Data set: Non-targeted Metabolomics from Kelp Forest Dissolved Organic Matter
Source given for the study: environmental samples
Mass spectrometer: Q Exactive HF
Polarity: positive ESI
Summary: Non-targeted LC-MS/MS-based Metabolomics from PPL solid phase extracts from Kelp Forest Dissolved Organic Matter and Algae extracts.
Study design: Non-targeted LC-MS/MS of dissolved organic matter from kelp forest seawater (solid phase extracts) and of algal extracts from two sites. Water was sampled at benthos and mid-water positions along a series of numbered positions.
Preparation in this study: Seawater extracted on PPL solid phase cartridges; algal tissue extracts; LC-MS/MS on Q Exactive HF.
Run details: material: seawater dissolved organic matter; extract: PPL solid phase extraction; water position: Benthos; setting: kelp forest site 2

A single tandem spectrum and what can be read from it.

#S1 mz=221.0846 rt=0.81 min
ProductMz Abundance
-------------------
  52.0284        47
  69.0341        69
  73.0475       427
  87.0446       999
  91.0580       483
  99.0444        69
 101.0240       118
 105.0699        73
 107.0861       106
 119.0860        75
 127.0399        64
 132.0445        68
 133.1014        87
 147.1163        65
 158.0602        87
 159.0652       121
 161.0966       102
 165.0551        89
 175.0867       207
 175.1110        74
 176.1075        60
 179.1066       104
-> Fragments with one fitting formula: 133.1014 C10H13+, 119.0860 C9H11+, 107.0861 C8H11+, 105.0699 C8H9+, 101.0240 C4H5O3+, 99.0444 C5H7O2+, 87.0446 C4H7O2+, 69.0341 C4H5O+.
